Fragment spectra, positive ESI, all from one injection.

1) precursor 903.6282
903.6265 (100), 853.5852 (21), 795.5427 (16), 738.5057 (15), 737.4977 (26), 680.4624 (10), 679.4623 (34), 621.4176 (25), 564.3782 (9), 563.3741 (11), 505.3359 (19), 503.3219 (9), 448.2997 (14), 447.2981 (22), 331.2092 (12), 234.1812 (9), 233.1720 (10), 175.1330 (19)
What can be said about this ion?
No confident formula. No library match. RT = 588 s

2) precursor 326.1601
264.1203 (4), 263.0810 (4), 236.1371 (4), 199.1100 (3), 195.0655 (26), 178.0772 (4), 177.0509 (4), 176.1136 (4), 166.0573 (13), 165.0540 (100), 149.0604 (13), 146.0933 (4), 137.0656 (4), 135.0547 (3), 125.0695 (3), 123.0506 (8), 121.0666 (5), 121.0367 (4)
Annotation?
Tentative composition C16H24NO6+. RT = 145 s.
Peaks:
149.0604 C9H9O2+ (loss of C7H15NO4)
165.0540 C9H9O3+ (loss of C7H15NO3)
195.0655 C10H11O4+ (loss of C6H13NO2)

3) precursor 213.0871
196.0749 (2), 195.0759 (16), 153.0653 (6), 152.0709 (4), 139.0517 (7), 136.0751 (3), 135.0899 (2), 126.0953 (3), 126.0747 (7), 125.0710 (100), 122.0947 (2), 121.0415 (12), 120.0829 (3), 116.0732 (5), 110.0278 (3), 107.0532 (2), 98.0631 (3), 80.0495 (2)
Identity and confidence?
Ion C9H13N2O4+, likely [M+H]+ of C9H12N2O4; structure open. RT = 25 s.
Possible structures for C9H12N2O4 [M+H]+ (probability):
O=C(O)CC1NC(=O)C2CCCN2C1=O (23%)
other (77%)
Peaks:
125.0710 C6H9N2O+ (loss of C3H4O3)
153.0653 C7H9N2O2+ (loss of C2H4O2)
195.0759 C9H11N2O3+ (loss of H2O)

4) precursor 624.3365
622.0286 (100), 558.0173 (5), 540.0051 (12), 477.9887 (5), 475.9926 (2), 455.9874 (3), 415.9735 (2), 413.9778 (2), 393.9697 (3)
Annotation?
Tentative composition C32H50NO11+. The call may need more than this one scan. Some main peaks are unassigned, so the spectrum may be mixed. RT = 214 s

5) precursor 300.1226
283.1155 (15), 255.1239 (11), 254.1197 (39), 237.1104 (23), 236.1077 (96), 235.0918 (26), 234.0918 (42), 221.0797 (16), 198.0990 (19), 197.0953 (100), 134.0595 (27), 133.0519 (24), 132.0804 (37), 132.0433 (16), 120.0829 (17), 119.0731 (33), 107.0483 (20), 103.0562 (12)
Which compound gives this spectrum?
The ion is C17H18NO4+. This scan alone may not settle the call. RT = 168 s.
Peaks:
107.0483 C7H7O+ (loss of C10H11NO3)
119.0731 C8H9N+•
132.0804 C9H10N+ (loss of C8H8O4)
133.0519 C8H7NO+•
134.0595 C8H8NO+ (loss of C9H10O3)
197.0953 C14H13O+ (loss of C3H5NO3)
234.0918 C16H12NO+ (loss of CH6O3)
236.1077 C16H14NO+ (loss of CH2O2 + H2O)

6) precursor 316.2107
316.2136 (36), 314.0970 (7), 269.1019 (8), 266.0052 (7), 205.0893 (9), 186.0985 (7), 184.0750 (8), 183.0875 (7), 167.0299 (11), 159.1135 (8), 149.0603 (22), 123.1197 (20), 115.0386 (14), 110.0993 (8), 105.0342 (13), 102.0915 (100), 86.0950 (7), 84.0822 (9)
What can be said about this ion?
Tentative composition C16H30NO5+. This scan alone may not settle the call. RT = 127 s.
Possible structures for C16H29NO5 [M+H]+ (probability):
COC(=O)CCC(=O)OCCN1C(C)(C)CC(O)CC1(C)C (17%)
other (83%)
Peaks:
102.0915 C5H12NO+
105.0342 C7H5O+
115.0386 C5H7O3+
149.0603 C9H9O2+ (loss of C7H21NO3)
316.2136 precursor

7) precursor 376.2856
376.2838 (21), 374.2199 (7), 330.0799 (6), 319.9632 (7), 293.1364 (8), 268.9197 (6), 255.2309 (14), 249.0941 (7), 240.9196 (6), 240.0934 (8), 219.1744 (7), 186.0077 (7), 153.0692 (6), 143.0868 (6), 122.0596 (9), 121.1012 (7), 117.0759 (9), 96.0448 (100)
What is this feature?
Tentative composition C23H38NO3+. This scan alone may not settle the call. RT = 363 s.
Possible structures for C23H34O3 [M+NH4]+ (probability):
Pregnenolone acetate, CC(=O)OC1CCC2(C)C(=CCC3C2CCC2(C)C(C(C)=O)CCC32)C1 (23%)
other (77%)
Peaks:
96.0448 C5H6NO+
121.1012 C9H13+
122.0596 C7H8NO+
153.0692 C12H9+
219.1744 C15H23O+ (loss of C8H15NO2)
255.2309 C16H31O2+ (loss of C7H7NO)
376.2838 precursor

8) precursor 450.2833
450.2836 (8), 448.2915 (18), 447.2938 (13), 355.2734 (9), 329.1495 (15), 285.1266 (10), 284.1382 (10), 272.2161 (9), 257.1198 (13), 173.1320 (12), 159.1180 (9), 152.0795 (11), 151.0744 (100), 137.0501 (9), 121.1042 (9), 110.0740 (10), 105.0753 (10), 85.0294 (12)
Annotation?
Low-mass fragments fit 173.1320 C13H17+. No confident formula. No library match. RT = 272 s

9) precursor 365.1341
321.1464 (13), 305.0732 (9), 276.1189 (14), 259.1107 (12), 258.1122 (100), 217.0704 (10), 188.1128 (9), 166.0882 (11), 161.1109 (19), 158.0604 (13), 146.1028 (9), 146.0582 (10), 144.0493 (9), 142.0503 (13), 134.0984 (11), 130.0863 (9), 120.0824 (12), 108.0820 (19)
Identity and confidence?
Low-mass fragments fit 142.0503 C6H8NO3+, 130.0863 C6H12NO2+. No confident formula. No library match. RT = 202 s

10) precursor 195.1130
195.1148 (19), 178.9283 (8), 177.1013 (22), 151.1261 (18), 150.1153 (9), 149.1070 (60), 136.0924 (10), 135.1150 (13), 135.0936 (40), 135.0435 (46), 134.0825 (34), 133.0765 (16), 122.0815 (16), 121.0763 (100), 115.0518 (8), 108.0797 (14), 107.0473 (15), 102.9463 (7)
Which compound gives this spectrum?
Ion C10H15N2O2+, likely [M+H]+ of C10H14N2O2; structure open. RT = 177 s.
Peaks:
121.0763 C7H9N2+ (loss of C3H6O2)
133.0765 C8H9N2+ (loss of C2H6O2)
135.0435 C8H7O2+ (loss of C2H8N2)
149.1070 C9H13N2+ (loss of CH2O2)
195.1148 precursor

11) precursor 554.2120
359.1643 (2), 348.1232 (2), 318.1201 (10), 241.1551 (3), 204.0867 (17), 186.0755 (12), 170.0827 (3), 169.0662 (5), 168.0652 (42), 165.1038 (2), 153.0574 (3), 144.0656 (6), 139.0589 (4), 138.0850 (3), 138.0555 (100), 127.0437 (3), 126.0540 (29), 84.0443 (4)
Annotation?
Low-mass fragments fit 144.0656 C6H10NO3+, 138.0555 C7H8NO2+. No confident formula. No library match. RT = 140 s

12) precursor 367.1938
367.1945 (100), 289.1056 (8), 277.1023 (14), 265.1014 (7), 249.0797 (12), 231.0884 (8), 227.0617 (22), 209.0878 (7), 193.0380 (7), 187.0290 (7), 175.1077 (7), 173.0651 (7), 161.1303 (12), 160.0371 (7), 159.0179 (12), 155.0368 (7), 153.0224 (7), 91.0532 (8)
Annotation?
No confident formula. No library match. RT = 467 s

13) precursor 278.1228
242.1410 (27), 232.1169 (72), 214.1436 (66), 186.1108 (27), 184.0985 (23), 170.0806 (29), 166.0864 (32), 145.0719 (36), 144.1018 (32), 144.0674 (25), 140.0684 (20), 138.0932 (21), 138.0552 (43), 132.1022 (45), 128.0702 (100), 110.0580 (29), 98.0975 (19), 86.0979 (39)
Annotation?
The ion is C11H20NO7+. RT = 25 s

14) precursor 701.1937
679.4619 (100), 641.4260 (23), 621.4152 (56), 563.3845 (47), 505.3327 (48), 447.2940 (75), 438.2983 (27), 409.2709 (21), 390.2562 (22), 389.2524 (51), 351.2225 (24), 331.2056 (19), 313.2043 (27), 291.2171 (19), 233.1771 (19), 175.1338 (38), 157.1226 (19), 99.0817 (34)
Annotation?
Low-mass fragments fit 157.1226 C9H17O2+. No confident formula. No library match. RT = 642 s

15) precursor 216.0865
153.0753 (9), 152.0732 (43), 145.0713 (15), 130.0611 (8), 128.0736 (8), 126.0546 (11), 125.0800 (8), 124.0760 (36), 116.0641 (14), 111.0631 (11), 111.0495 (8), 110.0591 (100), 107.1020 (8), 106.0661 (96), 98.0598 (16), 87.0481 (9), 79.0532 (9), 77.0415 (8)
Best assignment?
Tentative composition C9H14NO5+. RT = 39 s.
Possible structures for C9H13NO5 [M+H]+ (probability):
4-acetyl-3-(carboxymethyl)pyrrolidine-2-carboxylic acid, CC(=O)C1CNC(C(=O)O)C1CC(=O)O (17%)
other (83%)
Peaks:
98.0598 C5H8NO+ (loss of C4H6O4)
106.0661 C7H8N+ (loss of C2H6O5)
110.0591 C6H8NO+ (loss of C3H6O4)
124.0760 C7H10NO+ (loss of C2H4O4)
126.0546 C6H8NO2+ (loss of C3H6O3)

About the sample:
Organism: Mus musculus
Acquired on: impact
Sample: health: healthy; method: C18 RP-UHPLC, Bruker Maxis Impact, positive ESI; material: caecum tissue; extract: methanol-water (1:1)
Study: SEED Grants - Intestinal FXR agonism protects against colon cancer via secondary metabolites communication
